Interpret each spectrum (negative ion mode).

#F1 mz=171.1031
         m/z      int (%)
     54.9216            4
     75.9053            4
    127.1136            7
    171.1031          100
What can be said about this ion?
Ion formula C9H15O3-; adduct and structure open. tR 8.9 min. Energy setting: 40.

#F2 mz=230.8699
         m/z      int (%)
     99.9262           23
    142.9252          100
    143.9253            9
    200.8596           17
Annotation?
Reads as inorganic or metal-containing ion. tR 9.4 min. Energy setting: 40.

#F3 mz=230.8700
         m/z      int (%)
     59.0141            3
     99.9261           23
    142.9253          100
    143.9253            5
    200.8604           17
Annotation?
Reads as inorganic or metal-containing ion. tR 9.2 min. Energy setting: 40.

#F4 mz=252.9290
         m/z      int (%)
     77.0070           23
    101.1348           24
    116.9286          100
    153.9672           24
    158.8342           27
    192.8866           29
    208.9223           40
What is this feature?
Reads as inorganic or metal-containing ion. The spectrum may be mixed. tR 9.1 min. Energy setting: 40.

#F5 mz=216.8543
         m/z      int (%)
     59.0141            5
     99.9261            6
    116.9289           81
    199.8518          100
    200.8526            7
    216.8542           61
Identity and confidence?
Reads as inorganic or metal-containing ion. tR 9.4 min. Energy setting: 40.

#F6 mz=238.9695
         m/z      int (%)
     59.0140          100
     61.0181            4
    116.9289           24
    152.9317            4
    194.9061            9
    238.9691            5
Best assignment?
Candidate ion formulas, none certain: C9H4ClN2O2S- (46% of fragment height); C6H7O6S2- (39% of fragment height). tR 9.2 min. Energy setting: 40.

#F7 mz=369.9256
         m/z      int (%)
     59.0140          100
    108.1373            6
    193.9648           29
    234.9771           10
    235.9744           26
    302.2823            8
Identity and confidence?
Reads as inorganic or metal-containing ion. tR 9.0 min. Energy setting: 40.

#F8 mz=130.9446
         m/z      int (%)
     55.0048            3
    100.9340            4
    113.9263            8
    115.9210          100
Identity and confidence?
Reads as inorganic or metal-containing ion. tR 9.3 min. Energy setting: 40.

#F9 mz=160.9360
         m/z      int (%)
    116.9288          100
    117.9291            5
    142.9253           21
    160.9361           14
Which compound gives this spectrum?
Reads as inorganic or metal-containing ion. tR 9.2 min. Energy setting: 40.

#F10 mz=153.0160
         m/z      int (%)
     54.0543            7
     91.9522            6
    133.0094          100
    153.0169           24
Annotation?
Ion formula probably C8H3F2O-. tR 9.3 min. Energy setting: 40.

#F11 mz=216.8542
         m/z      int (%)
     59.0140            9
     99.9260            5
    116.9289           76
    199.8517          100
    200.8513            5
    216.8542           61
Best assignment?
Reads as inorganic or metal-containing ion. tR 9.0 min. Energy setting: 40.

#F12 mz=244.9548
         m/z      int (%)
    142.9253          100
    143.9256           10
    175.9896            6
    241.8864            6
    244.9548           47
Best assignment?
Reads as inorganic or metal-containing ion. tR 9.0 min. Energy setting: 40.

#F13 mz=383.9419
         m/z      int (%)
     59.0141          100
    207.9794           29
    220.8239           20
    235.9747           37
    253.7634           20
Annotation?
Reads as inorganic or metal-containing ion. tR 9.1 min. Energy setting: 40.

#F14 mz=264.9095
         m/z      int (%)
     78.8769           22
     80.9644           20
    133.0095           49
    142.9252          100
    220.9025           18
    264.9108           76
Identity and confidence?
Reads as inorganic or metal-containing ion. tR 8.9 min. Energy setting: 40.

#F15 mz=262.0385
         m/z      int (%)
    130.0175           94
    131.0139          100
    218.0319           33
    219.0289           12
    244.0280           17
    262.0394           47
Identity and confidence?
Reads as metal adduct ion. tR 9.3 min. Energy setting: 40.

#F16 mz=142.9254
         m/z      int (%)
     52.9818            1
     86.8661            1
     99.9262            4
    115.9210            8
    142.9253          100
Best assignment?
Ion formula probably C3BrN2-. This scan alone may not settle the call. tR 9.2 min. Energy setting: 40.

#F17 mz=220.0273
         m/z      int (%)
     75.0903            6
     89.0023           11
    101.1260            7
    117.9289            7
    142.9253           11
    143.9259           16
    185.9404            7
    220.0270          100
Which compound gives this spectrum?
Reads as inorganic or metal-containing ion. tR 9.3 min. Energy setting: 40.

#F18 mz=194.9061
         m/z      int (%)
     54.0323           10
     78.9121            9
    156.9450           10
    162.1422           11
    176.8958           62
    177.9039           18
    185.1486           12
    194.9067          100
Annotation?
Reads as inorganic or metal-containing ion. tR 9.3 min. Energy setting: 40.

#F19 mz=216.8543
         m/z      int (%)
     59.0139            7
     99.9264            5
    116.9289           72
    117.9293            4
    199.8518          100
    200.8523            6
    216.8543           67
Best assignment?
Reads as inorganic or metal-containing ion. tR 9.2 min. Energy setting: 40.

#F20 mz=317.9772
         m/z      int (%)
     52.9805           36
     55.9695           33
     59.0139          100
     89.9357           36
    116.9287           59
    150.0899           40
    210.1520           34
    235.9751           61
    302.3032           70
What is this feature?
Reads as inorganic or metal-containing ion. This scan alone may not settle the call. tR 9.1 min. Energy setting: 40.

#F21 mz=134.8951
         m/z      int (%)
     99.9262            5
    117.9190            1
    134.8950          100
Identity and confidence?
Reads as inorganic or metal-containing ion. This scan alone may not settle the call. tR 9.2 min. Energy setting: 40.

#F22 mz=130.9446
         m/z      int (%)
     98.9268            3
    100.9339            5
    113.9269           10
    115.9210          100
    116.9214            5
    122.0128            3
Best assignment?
Reads as inorganic or metal-containing ion. tR 9.1 min. Energy setting: 40.

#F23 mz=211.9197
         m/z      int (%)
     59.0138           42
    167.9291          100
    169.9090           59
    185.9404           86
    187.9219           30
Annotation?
Reads as inorganic or metal-containing ion. The spectrum may be mixed. tR 9.2 min. Energy setting: 40.

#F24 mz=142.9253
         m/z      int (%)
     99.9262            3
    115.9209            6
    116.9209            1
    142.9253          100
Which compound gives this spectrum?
Reads as inorganic or metal-containing ion. tR 9.4 min. Energy setting: 40.

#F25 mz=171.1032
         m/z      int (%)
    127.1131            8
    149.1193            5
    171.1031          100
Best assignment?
Ion formula C9H15O3-; adduct and structure open. This scan alone may not settle the call. tR 9.2 min. Energy setting: 40.
Annotated peaks: 127.1131 C8H15O- loss of CO2; 171.1031 C9H15O3- precursor

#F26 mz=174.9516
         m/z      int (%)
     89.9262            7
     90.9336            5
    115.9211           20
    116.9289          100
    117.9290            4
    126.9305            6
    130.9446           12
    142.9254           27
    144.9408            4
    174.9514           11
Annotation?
Reads as inorganic or metal-containing ion. tR 9.2 min. Energy setting: 40.

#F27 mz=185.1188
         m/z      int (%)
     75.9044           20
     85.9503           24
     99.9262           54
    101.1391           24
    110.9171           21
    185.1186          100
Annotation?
Ion formula C10H17O3-; adduct and structure open. The spectrum may be mixed. tR 9.3 min. Energy setting: 40.

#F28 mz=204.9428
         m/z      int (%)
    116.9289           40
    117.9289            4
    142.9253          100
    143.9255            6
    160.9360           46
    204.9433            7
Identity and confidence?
Reads as inorganic or metal-containing ion. tR 9.2 min. Energy setting: 40.

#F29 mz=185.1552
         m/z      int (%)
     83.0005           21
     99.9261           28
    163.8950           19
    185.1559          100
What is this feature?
Ion formula C11H21O2-; adduct and structure open. The spectrum may be mixed. tR 9.1 min. Energy setting: 40.

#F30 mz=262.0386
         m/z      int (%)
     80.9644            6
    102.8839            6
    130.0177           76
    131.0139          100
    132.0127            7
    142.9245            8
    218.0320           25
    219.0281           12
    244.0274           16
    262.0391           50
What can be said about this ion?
Reads as metal adduct ion. tR 9.1 min. Energy setting: 40.

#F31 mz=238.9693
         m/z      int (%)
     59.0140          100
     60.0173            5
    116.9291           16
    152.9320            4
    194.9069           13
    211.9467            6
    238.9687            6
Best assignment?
Candidate ion formulas, none certain: C6H7O6S2- (48% of fragment height). tR 9.4 min. Energy setting: 40.

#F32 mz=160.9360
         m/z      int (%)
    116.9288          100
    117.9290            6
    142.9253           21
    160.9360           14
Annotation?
Reads as inorganic or metal-containing ion. tR 9.3 min. Energy setting: 40.

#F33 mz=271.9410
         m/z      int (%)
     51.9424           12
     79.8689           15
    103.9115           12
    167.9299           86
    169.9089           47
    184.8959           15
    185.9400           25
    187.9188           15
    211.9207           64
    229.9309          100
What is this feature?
Reads as inorganic or metal-containing ion. tR 9.1 min. Energy setting: 40.

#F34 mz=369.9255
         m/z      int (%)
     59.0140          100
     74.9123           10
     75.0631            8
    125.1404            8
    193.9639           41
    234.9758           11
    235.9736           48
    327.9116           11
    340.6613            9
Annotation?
Reads as inorganic or metal-containing ion. tR 9.4 min. Energy setting: 40.

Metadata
Organism: Mus musculus
Mass spectrometer: Thermo Q Exactive HF hybrid Orbitrap
Run details: material: anterior cingulate cortex; genotype: FMR1 knockout; sample source: Anterior Cingulate Cortex; treatment: KO; chromatography: Reversed phase; Thermo Hypersil GOLD aQ (100 x 2.1mm,1.9um)
Project: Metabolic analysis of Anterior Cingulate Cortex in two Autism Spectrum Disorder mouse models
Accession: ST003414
